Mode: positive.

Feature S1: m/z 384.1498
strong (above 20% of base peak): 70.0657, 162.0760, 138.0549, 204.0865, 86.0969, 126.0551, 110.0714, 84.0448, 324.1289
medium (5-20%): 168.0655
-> Tentatively Glycan Lacto-N-biose, CC(=O)NC1C(O)OC(CO)C(O)C1OC1OC(CO)C(O)C(O)C1O or a related isomer (C14H25NO11, [M+H]+). tR 338 s.
Fragment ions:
  m/z 324.1289 C12H22NO9+
  m/z 204.0865 C8H14NO5+
  m/z 168.0655 C8H10NO3+
  m/z 162.0760 C6H12NO4+
  m/z 138.0549 C7H8NO2+
  m/z 126.0551 C6H8NO2+
  m/z 86.0969 C5H12N+
  m/z 84.0448 C4H6NO+
  m/z 70.0657 C4H8N+

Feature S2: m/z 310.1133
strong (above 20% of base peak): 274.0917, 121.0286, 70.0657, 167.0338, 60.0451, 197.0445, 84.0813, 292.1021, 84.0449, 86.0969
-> Likely N-acetylneuraminate, CC(=O)NC1C(O)CC(O)(C(=O)O)OC1C(O)C(O)CO or a close isomer (C11H19NO9, [M+H]+). Likely class: Organooxygen compounds. tR 341 s.
Fragment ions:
  m/z 292.1021 C11H18NO8+
  m/z 274.0917 C11H16NO7+
  m/z 197.0445 C9H9O5+
  m/z 167.0338 C8H7O4+
  m/z 121.0286 C7H5O2+
  m/z 86.0969 C5H12N+
  m/z 84.0813 C5H10N+
  m/z 84.0449 C4H6NO+
  m/z 70.0657 C4H8N+
  m/z 60.0451 C2H6NO+
Candidates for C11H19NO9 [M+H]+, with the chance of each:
  N-acetylneuraminate, CC(=O)NC1C(O)CC(O)(C(=O)O)OC1C(O)C(O)CO: 0.34
  Aceneuramic acid, CC(=O)NC(C(O)CC(=O)C(=O)O)C(O)C(O)C(O)CO: 0.06
  something else: 0.60

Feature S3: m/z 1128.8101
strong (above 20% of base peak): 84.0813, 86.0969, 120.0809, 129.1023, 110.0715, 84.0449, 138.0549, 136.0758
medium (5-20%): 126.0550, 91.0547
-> Fragments with one fitting formula: 138.0549 C7H8NO2+, 136.0758 C8H10NO+, 129.1023 C6H13N2O+, 126.0550 C6H8NO2+, 120.0809 C8H10N+, 110.0715 C5H8N3+, 91.0547 C7H7+, 86.0969 C5H12N+, 84.0813 C5H10N+, 84.0449 C4H6NO+. Often a marker: 136.0758 (tyrosine immonium), 120.0809 (phenylalanine immonium), 110.0715 (histidine immonium); isomers are possible. tR 345 s.

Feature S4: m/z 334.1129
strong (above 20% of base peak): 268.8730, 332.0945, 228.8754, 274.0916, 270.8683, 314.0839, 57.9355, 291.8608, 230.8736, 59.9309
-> Ion formula probably C13H20NO9+. Much of the strong signal is not assigned to this ion. tR 346 s.

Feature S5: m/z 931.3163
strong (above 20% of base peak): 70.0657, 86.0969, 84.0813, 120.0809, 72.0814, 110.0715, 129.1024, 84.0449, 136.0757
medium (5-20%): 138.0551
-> Fragments with one fitting formula: 138.0551 C7H8NO2+, 136.0757 C8H10NO+, 129.1024 C6H13N2O+, 120.0809 C8H10N+, 110.0715 C5H8N3+, 86.0969 C5H12N+, 84.0813 C5H10N+, 84.0449 C4H6NO+, 72.0814 C4H10N+, 70.0657 C4H8N+. Often a marker: 136.0757 (tyrosine immonium), 120.0809 (phenylalanine immonium), 110.0715 (histidine immonium); isomers are possible. tR 347 s.

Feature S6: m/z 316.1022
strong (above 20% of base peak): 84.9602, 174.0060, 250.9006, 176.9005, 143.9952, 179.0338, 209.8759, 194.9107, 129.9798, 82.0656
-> Ion formula probably C14H22NO3S2+. This spectrum alone may not be enough to confirm it. Much of the strong signal is not assigned to this ion. tR 348 s.

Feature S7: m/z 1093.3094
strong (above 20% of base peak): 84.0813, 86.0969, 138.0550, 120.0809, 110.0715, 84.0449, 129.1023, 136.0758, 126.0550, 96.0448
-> Fragments with one fitting formula: 138.0550 C7H8NO2+, 136.0758 C8H10NO+, 129.1023 C6H13N2O+, 126.0550 C6H8NO2+, 120.0809 C8H10N+, 110.0715 C5H8N3+, 96.0448 C5H6NO+, 86.0969 C5H12N+, 84.0813 C5H10N+, 84.0449 C4H6NO+. Often a marker: 136.0758 (tyrosine immonium), 120.0809 (phenylalanine immonium), 110.0715 (histidine immonium); isomers are possible. tR 349 s.

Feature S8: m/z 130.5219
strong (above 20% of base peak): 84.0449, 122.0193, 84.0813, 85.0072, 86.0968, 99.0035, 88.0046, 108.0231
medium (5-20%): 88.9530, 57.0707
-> Unknown. tR 351 s.

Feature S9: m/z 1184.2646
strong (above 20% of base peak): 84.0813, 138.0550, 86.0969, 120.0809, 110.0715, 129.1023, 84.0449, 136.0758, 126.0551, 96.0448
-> Fragments with one fitting formula: 138.0550 C7H8NO2+, 136.0758 C8H10NO+, 129.1023 C6H13N2O+, 126.0551 C6H8NO2+, 120.0809 C8H10N+, 110.0715 C5H8N3+, 96.0448 C5H6NO+, 86.0969 C5H12N+, 84.0813 C5H10N+, 84.0449 C4H6NO+. Often a marker: 136.0758 (tyrosine immonium), 120.0809 (phenylalanine immonium), 110.0715 (histidine immonium); isomers are possible. tR 351 s.

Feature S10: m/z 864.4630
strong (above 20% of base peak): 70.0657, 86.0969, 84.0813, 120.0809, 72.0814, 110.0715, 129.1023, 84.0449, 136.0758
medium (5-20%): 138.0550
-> Fragments with one fitting formula: 138.0550 C7H8NO2+, 136.0758 C8H10NO+, 129.1023 C6H13N2O+, 120.0809 C8H10N+, 110.0715 C5H8N3+, 86.0969 C5H12N+, 84.0813 C5H10N+, 84.0449 C4H6NO+, 72.0814 C4H10N+, 70.0657 C4H8N+. Often a marker: 136.0758 (tyrosine immonium), 120.0809 (phenylalanine immonium), 110.0715 (histidine immonium); isomers are possible. tR 353 s.

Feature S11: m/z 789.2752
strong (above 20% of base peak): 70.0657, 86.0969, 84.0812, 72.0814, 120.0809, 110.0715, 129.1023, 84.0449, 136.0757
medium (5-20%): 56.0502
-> Fragments with one fitting formula: 136.0757 C8H10NO+, 129.1023 C6H13N2O+, 120.0809 C8H10N+, 110.0715 C5H8N3+, 86.0969 C5H12N+, 84.0812 C5H10N+, 84.0449 C4H6NO+, 72.0814 C4H10N+, 70.0657 C4H8N+, 56.0502 C3H6N+. Often a marker: 136.0757 (tyrosine immonium), 120.0809 (phenylalanine immonium), 110.0715 (histidine immonium); isomers are possible. tR 354 s.

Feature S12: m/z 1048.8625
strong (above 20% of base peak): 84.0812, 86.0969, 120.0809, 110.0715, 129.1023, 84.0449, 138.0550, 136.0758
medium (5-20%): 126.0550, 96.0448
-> Fragments with one fitting formula: 138.0550 C7H8NO2+, 136.0758 C8H10NO+, 129.1023 C6H13N2O+, 126.0550 C6H8NO2+, 120.0809 C8H10N+, 110.0715 C5H8N3+, 96.0448 C5H6NO+, 86.0969 C5H12N+, 84.0812 C5H10N+, 84.0449 C4H6NO+. Often a marker: 136.0758 (tyrosine immonium), 120.0809 (phenylalanine immonium), 110.0715 (histidine immonium); isomers are possible. tR 354 s.

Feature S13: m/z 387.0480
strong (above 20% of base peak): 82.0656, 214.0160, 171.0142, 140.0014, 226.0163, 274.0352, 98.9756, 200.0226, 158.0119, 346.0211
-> Fragments with one fitting formula: 82.0656 C5H8N+. tR 355 s.

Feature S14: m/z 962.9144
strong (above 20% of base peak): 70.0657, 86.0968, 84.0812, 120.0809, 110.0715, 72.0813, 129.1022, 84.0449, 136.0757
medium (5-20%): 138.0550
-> Fragments with one fitting formula: 138.0550 C7H8NO2+, 136.0757 C8H10NO+, 129.1022 C6H13N2O+, 120.0809 C8H10N+, 110.0715 C5H8N3+, 86.0968 C5H12N+, 84.0812 C5H10N+, 84.0449 C4H6NO+, 72.0813 C4H10N+, 70.0657 C4H8N+. Often a marker: 136.0757 (tyrosine immonium), 120.0809 (phenylalanine immonium), 110.0715 (histidine immonium); isomers are possible. tR 356 s.

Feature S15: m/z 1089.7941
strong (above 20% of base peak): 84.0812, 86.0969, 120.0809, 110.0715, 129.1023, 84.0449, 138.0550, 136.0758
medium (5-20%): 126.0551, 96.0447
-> Fragments with one fitting formula: 138.0550 C7H8NO2+, 136.0758 C8H10NO+, 129.1023 C6H13N2O+, 126.0551 C6H8NO2+, 120.0809 C8H10N+, 110.0715 C5H8N3+, 96.0447 C5H6NO+, 86.0969 C5H12N+, 84.0812 C5H10N+, 84.0449 C4H6NO+. Often a marker: 136.0758 (tyrosine immonium), 120.0809 (phenylalanine immonium), 110.0715 (histidine immonium); isomers are possible. tR 356 s.

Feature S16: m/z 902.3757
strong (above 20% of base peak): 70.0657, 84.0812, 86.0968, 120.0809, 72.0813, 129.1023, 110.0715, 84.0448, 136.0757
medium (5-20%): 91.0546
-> Fragments with one fitting formula: 136.0757 C8H10NO+, 129.1023 C6H13N2O+, 120.0809 C8H10N+, 110.0715 C5H8N3+, 91.0546 C7H7+, 86.0968 C5H12N+, 84.0812 C5H10N+, 84.0448 C4H6NO+, 72.0813 C4H10N+, 70.0657 C4H8N+. Often a marker: 136.0757 (tyrosine immonium), 120.0809 (phenylalanine immonium), 110.0715 (histidine immonium); isomers are possible. tR 358 s.

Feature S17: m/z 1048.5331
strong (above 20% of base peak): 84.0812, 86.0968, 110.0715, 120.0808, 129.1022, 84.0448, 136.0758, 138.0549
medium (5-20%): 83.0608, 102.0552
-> Fragments with one fitting formula: 138.0549 C7H8NO2+, 136.0758 C8H10NO+, 129.1022 C6H13N2O+, 120.0808 C8H10N+, 110.0715 C5H8N3+, 102.0552 C4H8NO2+, 86.0968 C5H12N+, 84.0812 C5H10N+, 84.0448 C4H6NO+, 83.0608 C4H7N2+. Often a marker: 136.0758 (tyrosine immonium), 120.0808 (phenylalanine immonium), 110.0715 (histidine immonium); isomers are possible. tR 358 s.

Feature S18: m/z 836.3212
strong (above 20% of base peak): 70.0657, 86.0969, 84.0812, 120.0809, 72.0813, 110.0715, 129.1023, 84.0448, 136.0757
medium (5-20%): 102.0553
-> Fragments with one fitting formula: 136.0757 C8H10NO+, 129.1023 C6H13N2O+, 120.0809 C8H10N+, 110.0715 C5H8N3+, 102.0553 C4H8NO2+, 86.0969 C5H12N+, 84.0812 C5H10N+, 84.0448 C4H6NO+, 72.0813 C4H10N+, 70.0657 C4H8N+. Often a marker: 136.0757 (tyrosine immonium), 120.0809 (phenylalanine immonium), 110.0715 (histidine immonium); isomers are possible. tR 359 s.

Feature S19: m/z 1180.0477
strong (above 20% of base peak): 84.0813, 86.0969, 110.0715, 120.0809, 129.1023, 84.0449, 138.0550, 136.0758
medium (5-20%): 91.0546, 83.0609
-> Fragments with one fitting formula: 138.0550 C7H8NO2+, 136.0758 C8H10NO+, 129.1023 C6H13N2O+, 120.0809 C8H10N+, 110.0715 C5H8N3+, 91.0546 C7H7+, 86.0969 C5H12N+, 84.0813 C5H10N+, 84.0449 C4H6NO+, 83.0609 C4H7N2+. Often a marker: 136.0758 (tyrosine immonium), 120.0809 (phenylalanine immonium), 110.0715 (histidine immonium); isomers are possible. tR 360 s.

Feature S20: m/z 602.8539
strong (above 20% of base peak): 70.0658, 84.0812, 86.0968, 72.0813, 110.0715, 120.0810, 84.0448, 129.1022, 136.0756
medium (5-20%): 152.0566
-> Fragments with one fitting formula: 136.0756 C8H10NO+, 129.1022 C6H13N2O+, 120.0810 C8H10N+, 110.0715 C5H8N3+, 86.0968 C5H12N+, 84.0812 C5H10N+, 84.0448 C4H6NO+, 72.0813 C4H10N+, 70.0658 C4H8N+. Often a marker: 136.0756 (tyrosine immonium), 120.0810 (phenylalanine immonium), 110.0715 (histidine immonium); isomers are possible. tR 362 s.

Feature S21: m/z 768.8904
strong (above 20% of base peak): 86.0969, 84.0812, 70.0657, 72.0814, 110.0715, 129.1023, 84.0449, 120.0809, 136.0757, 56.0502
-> Fragments with one fitting formula: 136.0757 C8H10NO+, 129.1023 C6H13N2O+, 120.0809 C8H10N+, 110.0715 C5H8N3+, 86.0969 C5H12N+, 84.0812 C5H10N+, 84.0449 C4H6NO+, 72.0814 C4H10N+, 70.0657 C4H8N+. Often a marker: 136.0757 (tyrosine immonium), 120.0809 (phenylalanine immonium), 110.0715 (histidine immonium); isomers are possible. tR 364 s.

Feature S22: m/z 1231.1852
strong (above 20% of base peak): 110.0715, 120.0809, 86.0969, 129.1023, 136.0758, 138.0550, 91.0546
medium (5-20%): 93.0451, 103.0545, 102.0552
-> Fragments with one fitting formula: 138.0550 C7H8NO2+, 136.0758 C8H10NO+, 129.1023 C6H13N2O+, 120.0809 C8H10N+, 110.0715 C5H8N3+, 103.0545 C8H7+, 102.0552 C4H8NO2+, 93.0451 C5H5N2+, 91.0546 C7H7+, 86.0969 C5H12N+. Often a marker: 136.0758 (tyrosine immonium), 120.0809 (phenylalanine immonium), 110.0715 (histidine immonium); isomers are possible. tR 365 s.

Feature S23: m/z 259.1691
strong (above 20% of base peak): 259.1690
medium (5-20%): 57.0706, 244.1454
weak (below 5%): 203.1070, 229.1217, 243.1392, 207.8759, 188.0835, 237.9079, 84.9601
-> Likely formula C17H22O2 ([M+H]+, ion C17H23O2+). tR 366 s.
Fragment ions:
  m/z 259.1690 precursor
  m/z 244.1454 C16H20O2+•
  m/z 243.1392 C16H19O2+
  m/z 229.1217 C15H17O2+
  m/z 203.1070 C13H15O2+
  m/z 188.0835 C12H12O2+•
  m/z 57.0706 C4H9+

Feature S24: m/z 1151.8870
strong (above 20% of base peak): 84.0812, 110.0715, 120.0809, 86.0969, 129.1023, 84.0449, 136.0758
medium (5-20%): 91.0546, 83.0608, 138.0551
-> Fragments with one fitting formula: 138.0551 C7H8NO2+, 136.0758 C8H10NO+, 129.1023 C6H13N2O+, 120.0809 C8H10N+, 110.0715 C5H8N3+, 91.0546 C7H7+, 86.0969 C5H12N+, 84.0812 C5H10N+, 84.0449 C4H6NO+, 83.0608 C4H7N2+. Often a marker: 136.0758 (tyrosine immonium), 120.0809 (phenylalanine immonium), 110.0715 (histidine immonium); isomers are possible. tR 366 s.

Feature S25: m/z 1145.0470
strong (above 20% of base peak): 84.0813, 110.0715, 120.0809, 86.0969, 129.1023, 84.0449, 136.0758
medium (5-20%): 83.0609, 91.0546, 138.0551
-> Fragments with one fitting formula: 138.0551 C7H8NO2+, 136.0758 C8H10NO+, 129.1023 C6H13N2O+, 120.0809 C8H10N+, 110.0715 C5H8N3+, 91.0546 C7H7+, 86.0969 C5H12N+, 84.0813 C5H10N+, 84.0449 C4H6NO+, 83.0609 C4H7N2+. Often a marker: 136.0758 (tyrosine immonium), 120.0809 (phenylalanine immonium), 110.0715 (histidine immonium); isomers are possible. tR 367 s.

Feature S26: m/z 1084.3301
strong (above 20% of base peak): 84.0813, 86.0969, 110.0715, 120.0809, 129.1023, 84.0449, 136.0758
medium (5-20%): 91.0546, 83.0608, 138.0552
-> Fragments with one fitting formula: 138.0552 C7H8NO2+, 136.0758 C8H10NO+, 129.1023 C6H13N2O+, 120.0809 C8H10N+, 110.0715 C5H8N3+, 91.0546 C7H7+, 86.0969 C5H12N+, 84.0813 C5H10N+, 84.0449 C4H6NO+, 83.0608 C4H7N2+. Often a marker: 136.0758 (tyrosine immonium), 120.0809 (phenylalanine immonium), 110.0715 (histidine immonium); isomers are possible. tR 368 s.

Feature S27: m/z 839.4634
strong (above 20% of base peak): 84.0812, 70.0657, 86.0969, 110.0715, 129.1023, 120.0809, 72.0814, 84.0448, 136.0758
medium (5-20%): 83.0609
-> Fragments with one fitting formula: 136.0758 C8H10NO+, 129.1023 C6H13N2O+, 120.0809 C8H10N+, 110.0715 C5H8N3+, 86.0969 C5H12N+, 84.0812 C5H10N+, 84.0448 C4H6NO+, 83.0609 C4H7N2+, 72.0814 C4H10N+, 70.0657 C4H8N+. Often a marker: 136.0758 (tyrosine immonium), 120.0809 (phenylalanine immonium), 110.0715 (histidine immonium); isomers are possible. tR 369 s.

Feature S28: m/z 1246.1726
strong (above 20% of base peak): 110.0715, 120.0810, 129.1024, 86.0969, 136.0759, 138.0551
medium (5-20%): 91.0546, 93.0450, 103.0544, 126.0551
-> Fragments with one fitting formula: 138.0551 C7H8NO2+, 136.0759 C8H10NO+, 129.1024 C6H13N2O+, 126.0551 C6H8NO2+, 120.0810 C8H10N+, 110.0715 C5H8N3+, 103.0544 C8H7+, 93.0450 C5H5N2+, 91.0546 C7H7+, 86.0969 C5H12N+. Often a marker: 136.0759 (tyrosine immonium), 120.0810 (phenylalanine immonium), 110.0715 (histidine immonium); isomers are possible. tR 371 s.

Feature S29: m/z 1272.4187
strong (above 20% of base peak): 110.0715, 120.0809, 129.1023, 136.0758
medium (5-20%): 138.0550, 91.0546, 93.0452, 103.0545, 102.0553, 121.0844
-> Fragments with one fitting formula: 138.0550 C7H8NO2+, 136.0758 C8H10NO+, 129.1023 C6H13N2O+, 120.0809 C8H10N+, 110.0715 C5H8N3+, 103.0545 C8H7+, 102.0553 C4H8NO2+, 93.0452 C5H5N2+, 91.0546 C7H7+. Often a marker: 136.0758 (tyrosine immonium), 120.0809 (phenylalanine immonium), 110.0715 (histidine immonium); isomers are possible. tR 371 s.

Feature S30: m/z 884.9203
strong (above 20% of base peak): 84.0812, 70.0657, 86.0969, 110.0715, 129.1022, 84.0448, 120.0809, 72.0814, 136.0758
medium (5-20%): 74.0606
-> Fragments with one fitting formula: 136.0758 C8H10NO+, 129.1022 C6H13N2O+, 120.0809 C8H10N+, 110.0715 C5H8N3+, 86.0969 C5H12N+, 84.0812 C5H10N+, 84.0448 C4H6NO+, 74.0606 C3H8NO+, 72.0814 C4H10N+, 70.0657 C4H8N+. Often a marker: 136.0758 (tyrosine immonium), 120.0809 (phenylalanine immonium), 110.0715 (histidine immonium); isomers are possible. tR 374 s.

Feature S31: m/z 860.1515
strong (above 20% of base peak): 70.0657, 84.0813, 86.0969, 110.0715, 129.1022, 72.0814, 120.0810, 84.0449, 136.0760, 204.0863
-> Fragments with one fitting formula: 136.0760 C8H10NO+, 129.1022 C6H13N2O+, 120.0810 C8H10N+, 110.0715 C5H8N3+, 86.0969 C5H12N+, 84.0813 C5H10N+, 84.0449 C4H6NO+, 72.0814 C4H10N+, 70.0657 C4H8N+. Often a marker: 136.0760 (tyrosine immonium), 120.0810 (phenylalanine immonium), 110.0715 (histidine immonium); isomers are possible. tR 374 s.

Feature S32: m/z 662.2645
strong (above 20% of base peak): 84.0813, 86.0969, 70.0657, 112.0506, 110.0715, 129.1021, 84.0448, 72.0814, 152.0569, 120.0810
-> Fragments with one fitting formula: 120.0810 C8H10N+, 112.0506 C4H6N3O+, 110.0715 C5H8N3+, 86.0969 C5H12N+, 84.0813 C5H10N+, 84.0448 C4H6NO+, 72.0814 C4H10N+, 70.0657 C4H8N+. Often a marker: 120.0810 (phenylalanine immonium), 110.0715 (histidine immonium), 86.0969 (leucine or isoleucine immonium); isomers are possible. tR 375 s.

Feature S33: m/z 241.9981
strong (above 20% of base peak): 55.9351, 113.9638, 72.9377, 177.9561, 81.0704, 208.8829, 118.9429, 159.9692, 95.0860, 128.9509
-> Reads as inorganic or metal-containing ion. tR 377 s.

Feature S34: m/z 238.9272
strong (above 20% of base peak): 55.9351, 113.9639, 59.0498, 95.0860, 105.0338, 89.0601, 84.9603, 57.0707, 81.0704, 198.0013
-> Not annotated. tR 379 s.

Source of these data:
Mass spectrometer: Q Exactive
Study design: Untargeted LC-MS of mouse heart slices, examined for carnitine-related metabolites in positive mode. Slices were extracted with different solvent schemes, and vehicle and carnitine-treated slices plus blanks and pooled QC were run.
Run type: blank
Method: C8 column, positive mode, Q Exactive
Title: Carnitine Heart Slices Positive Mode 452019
